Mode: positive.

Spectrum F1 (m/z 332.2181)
72.081  100.0 (C4H10N+)
173.129  74.5 (C8H17N2O2+)
201.124  51.6 (C9H17N2O3+)
233.149  48.3 (C10H21N2O4+ (loss of C5H9NO))
128.107  42.1 (C7H14NO+)
74.060  33.0 (C3H8NO+)
86.096  19.6 (C5H12N+)
132.102  14.9 (C6H14NO2+)
187.143  9.6 (C9H19N2O2+)
215.140  6.1
-> Ion C15H30N3O5+, likely [M+H]+ of C15H29N3O5; structure open. Confidence 1.00. Retention time: 2.4 min.
Chance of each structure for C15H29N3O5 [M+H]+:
- Val-Thr-Leu, CC(C)CC(NC(=O)C(NC(=O)C(N)C(C)C)C(C)O)C(=O)O (0.16)
- Val-Thr-Ile, CCC(C)C(NC(=O)C(NC(=O)C(N)C(C)C)C(C)O)C(=O)O (0.06)
- not listed (0.78)

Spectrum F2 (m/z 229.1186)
72.081  100.0 (C4H10N+)
70.065  41.6 (C4H8N+)
102.055  30.5 (C4H8NO2+)
201.123  17.7 (C9H17N2O3+ (loss of CO))
86.096  14.6 (C5H12N+)
84.044  4.1 (C4H6NO+)
156.102  3.7
55.055  2.9
183.113  2.4
136.966  1.9
-> Tentative composition C10H17N2O4+. Confidence 0.85. Retention time: 2.4 min.

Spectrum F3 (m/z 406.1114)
406.110  100.0 (precursor)
244.059  25.5 (C11H11NNaO4+)
86.096  24.5 (C5H12N+)
129.102  10.1
70.065  8.0 (C4H8N+)
132.102  7.3 (C6H14NO2+)
84.081  6.1 (C5H10N+)
120.081  5.6 (C8H10N+)
205.774  5.1
110.071  4.9
-> Tentative composition C17H21NNaO9+. Another ion of the same compound would help confirm this. Confidence 0.68. Retention time: 2.5 min.

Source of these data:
Sample origin: Rattus
Mass spectrometer: Q Exactive
Study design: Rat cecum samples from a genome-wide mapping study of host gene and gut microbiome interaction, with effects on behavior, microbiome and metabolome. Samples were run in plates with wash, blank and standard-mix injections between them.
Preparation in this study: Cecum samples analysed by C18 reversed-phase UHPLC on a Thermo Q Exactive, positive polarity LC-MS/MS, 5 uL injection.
Material: cecum
Method: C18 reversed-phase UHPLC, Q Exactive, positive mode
Dataset: SEED - Rat Cecum
